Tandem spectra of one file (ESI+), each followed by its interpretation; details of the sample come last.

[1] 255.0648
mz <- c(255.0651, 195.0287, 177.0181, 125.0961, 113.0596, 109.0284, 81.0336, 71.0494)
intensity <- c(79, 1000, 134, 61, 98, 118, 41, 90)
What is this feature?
Losses from the precursor: C6H6 to 177.0181. Small ions: 113.0596 C6H9O2+, 109.0284 C6H5O2+, 71.0494 C4H7O+. It comes off at 7.0 min.

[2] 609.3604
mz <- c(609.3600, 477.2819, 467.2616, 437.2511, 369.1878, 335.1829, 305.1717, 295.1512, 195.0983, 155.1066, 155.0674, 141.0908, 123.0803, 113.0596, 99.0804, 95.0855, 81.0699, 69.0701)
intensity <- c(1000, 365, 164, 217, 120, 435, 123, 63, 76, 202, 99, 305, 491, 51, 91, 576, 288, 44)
label <- c("C31H54NaO10+ (precursor)", "C25H42NaO7+ (loss of C6H12O3)", "C23H40NaO8+ (loss of C8H14O2)", "C22H38NaO7+ (loss of C9H16O3)", "C17H30NaO7+", "C17H28NaO5+", "C16H26NaO4+", "C14H24NaO5+", "C9H16NaO3+", "C9H15O2+", "C6H12NaO3+", "C8H13O2+", "C8H11O+", "C6H9O2+", "C6H11O+", "C7H11+", "C6H9+", "C5H9+")
Best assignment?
[M+Na]+ of C31H54O10; a weak lead is CCCCCCCCCc1ccc(OCCOCCOCCOCCOCCOCCOCCOCC(=O)O)cc1 or something close to it. This ion alone may not settle the call. It comes off at 7.0 min.

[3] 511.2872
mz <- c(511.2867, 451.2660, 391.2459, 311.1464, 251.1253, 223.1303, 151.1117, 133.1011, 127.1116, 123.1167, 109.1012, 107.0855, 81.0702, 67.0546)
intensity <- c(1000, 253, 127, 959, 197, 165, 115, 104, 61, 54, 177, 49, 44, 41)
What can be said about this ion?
Losses from the precursor: C2H4O2 to 451.2660. Small ions: 151.1117 C10H15O+, 133.1011 C10H13+, 127.1116 C8H15O+, 123.1167 C9H15+, 109.1012 C8H13+, 107.0855 C8H11+. Candidate ion formulas, none certain: C25H44NaO9+ (100% of fragment height). It comes off at 7.0 min.

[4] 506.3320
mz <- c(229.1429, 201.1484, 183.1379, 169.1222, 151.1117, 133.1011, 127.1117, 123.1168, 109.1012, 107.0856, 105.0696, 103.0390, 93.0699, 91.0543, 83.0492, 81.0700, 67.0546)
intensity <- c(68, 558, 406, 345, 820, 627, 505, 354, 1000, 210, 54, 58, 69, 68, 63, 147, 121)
label <- c("C12H21O4+", "C11H21O3+", "C11H19O2+", "C10H17O2+", "C10H15O+", "C10H13+", "C8H15O+", "C9H15+", "C8H13+", "C8H11+", "C8H9+", "C4H7O3+", "C7H9+", "C7H7+", "C5H7O+", "C6H9+", "C5H7+")
Identity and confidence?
Tentative composition C25H48NO9+. It comes off at 7.0 min.

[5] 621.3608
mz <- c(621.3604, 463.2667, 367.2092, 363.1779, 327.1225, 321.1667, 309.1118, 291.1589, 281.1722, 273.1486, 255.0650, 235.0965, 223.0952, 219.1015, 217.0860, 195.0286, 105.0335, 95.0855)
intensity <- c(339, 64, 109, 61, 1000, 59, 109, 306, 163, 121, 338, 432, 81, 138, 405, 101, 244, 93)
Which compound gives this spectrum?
Small ions: 95.0855 C7H11+. Candidate ion formulas, none certain: C32H54NaO10+ (96% of fragment height). It comes off at 6.8 min.

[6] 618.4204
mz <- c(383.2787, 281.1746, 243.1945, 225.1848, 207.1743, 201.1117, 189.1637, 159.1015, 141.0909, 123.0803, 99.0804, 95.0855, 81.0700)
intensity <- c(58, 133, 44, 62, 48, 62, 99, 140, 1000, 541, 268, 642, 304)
label <- c("C22H39O5+", "C16H25O4+", "C14H27O3+", "C14H25O2+", "C14H23O+", "C10H17O4+", "C14H21+", "C8H15O3+", "C8H13O2+", "C8H11O+", "C6H11O+", "C7H11+", "C6H9+")
Identity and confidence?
Tentative composition C32H60NO10+. It comes off at 6.8 min.

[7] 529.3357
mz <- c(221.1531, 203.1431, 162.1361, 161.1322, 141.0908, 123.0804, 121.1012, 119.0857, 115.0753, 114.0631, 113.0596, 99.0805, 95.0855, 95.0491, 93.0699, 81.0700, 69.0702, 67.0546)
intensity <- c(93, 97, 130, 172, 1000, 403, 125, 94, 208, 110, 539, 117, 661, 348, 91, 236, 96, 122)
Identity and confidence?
Small ions: 161.1322 C12H17+, 141.0908 C8H13O2+, 123.0804 C8H11O+, 119.0857 C9H11+, 115.0753 C6H11O2+, 113.0596 C6H9O2+, 99.0805 C6H11O+, 95.0855 C7H11+, 95.0491 C6H7O+, 93.0699 C7H9+, 81.0700 C6H9+, 69.0702 C5H9+, 67.0546 C5H7+. Candidate ion formulas, none certain: C28H49O9+ (89% of fragment height). It comes off at 6.8 min.

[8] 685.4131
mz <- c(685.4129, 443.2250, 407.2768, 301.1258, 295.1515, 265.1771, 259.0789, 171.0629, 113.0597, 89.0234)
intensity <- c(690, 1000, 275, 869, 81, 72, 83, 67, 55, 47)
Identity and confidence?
Small ions: 113.0597 C6H9O2+. Candidate ion formulas, none certain: C34H62NaO12+ (98% of fragment height). It comes off at 6.9 min.

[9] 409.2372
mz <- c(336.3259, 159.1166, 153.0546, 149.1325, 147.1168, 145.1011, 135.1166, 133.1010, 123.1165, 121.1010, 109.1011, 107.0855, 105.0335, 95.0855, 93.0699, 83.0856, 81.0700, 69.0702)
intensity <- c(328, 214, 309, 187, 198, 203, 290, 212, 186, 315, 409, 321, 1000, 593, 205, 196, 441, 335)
label <- c(NA, "C12H15+", "C8H9O3+", "C11H17+", "C11H15+", "C11H13+", "C10H15+", "C10H13+", "C9H15+", NA, "C8H13+", "C8H11+", "C7H5O+", "C7H11+", "C7H9+", "C6H11+", "C6H9+", "C5H9+")
Annotation?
Tentative composition C26H33O4+. This ion alone may not settle the call. It comes off at 6.8 min.

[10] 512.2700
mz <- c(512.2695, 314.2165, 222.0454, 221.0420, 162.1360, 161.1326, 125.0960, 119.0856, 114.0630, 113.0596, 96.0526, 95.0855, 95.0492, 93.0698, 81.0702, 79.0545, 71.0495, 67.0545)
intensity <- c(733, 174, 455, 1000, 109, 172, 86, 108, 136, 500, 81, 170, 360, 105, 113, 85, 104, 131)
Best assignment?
Small ions: 161.1326 C12H17+, 125.0960 C8H13O+, 119.0856 C9H11+, 113.0596 C6H9O2+, 95.0855 C7H11+, 95.0492 C6H7O+, 93.0698 C7H9+, 81.0702 C6H9+, 79.0545 C6H7+, 71.0495 C4H7O+, 67.0545 C5H7+. It comes off at 6.8 min.

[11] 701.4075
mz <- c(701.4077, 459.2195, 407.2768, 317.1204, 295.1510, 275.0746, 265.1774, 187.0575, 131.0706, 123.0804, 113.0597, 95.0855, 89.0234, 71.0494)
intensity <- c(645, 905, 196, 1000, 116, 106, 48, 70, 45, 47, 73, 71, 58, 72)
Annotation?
Small ions: 113.0597 C6H9O2+, 95.0855 C7H11+, 89.0234 C3H5O3+, 71.0494 C4H7O+. Candidate ion formulas, none certain: C34H62NaO13+ (94% of fragment height). It comes off at 6.8 min.

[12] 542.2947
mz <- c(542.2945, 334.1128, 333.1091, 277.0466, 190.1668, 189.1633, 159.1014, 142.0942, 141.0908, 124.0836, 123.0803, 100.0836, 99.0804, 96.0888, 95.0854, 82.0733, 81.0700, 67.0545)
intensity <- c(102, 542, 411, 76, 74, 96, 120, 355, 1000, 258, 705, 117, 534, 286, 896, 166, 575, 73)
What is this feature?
Small ions: 159.1014 C8H15O3+, 141.0908 C8H13O2+, 123.0803 C8H11O+, 99.0804 C6H11O+, 95.0854 C7H11+, 81.0700 C6H9+, 67.0545 C5H7+. It comes off at 6.8 min.

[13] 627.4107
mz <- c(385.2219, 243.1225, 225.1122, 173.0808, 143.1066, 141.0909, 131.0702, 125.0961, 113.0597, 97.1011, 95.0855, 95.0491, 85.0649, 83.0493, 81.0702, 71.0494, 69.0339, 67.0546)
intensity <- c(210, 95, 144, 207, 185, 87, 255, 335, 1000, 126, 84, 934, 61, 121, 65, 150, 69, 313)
label <- c("C20H33O7+", "C12H19O5+", "C12H17O4+", "C8H13O4+", "C8H15O2+", "C8H13O2+", "C6H11O3+", "C8H13O+", "C6H9O2+", "C7H13+", "C7H11+", "C6H7O+", "C5H9O+", "C5H7O+", "C6H9+", "C4H7O+", "C4H5O+", "C5H7+")
Identity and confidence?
Tentative composition C34H59O10+. It comes off at 6.9 min.

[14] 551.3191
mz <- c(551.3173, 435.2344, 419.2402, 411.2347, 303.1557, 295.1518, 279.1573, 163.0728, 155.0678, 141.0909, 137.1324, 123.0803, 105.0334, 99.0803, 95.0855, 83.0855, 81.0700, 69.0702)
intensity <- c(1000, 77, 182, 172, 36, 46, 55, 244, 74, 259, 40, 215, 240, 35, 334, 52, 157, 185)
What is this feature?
Small ions: 141.0909 C8H13O2+, 137.1324 C10H17+, 123.0803 C8H11O+, 99.0803 C6H11O+, 95.0855 C7H11+, 83.0855 C6H11+, 81.0700 C6H9+, 69.0702 C5H9+. Candidate ion formulas, none certain: C28H48NaO9+ (94% of fragment height). It comes off at 6.8 min.

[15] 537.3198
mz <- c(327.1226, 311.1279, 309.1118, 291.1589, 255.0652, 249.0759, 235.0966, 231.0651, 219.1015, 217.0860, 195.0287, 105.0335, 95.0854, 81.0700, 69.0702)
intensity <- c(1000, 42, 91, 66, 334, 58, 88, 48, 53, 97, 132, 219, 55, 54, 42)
label <- c("C11H23N2O7S+", "C11H23N2O6S+", "C11H21N2O6S+", "C17H23O4+", NA, "C13H13O5+", "C13H15O4+", NA, "C13H15O3+", "C13H13O3+", "C9H7O5+", "C7H5O+", "C7H11+", "C6H9+", "C5H9+")
What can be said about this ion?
Tentative composition C25H49N2O8S+. This spectrum alone may not be enough to confirm it. It comes off at 6.9 min.
Candidates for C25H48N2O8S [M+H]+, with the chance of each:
C[N+](C)(C)CC(CC(=O)[O-])OC(=O)CCCCCCCCCCCCCCC(=O)NCCS(=O)(=O)O (in silico): 12%
other: 88%

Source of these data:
Source given for the study: environmental samples
Mass spectrometer: Q Exactive
Sample: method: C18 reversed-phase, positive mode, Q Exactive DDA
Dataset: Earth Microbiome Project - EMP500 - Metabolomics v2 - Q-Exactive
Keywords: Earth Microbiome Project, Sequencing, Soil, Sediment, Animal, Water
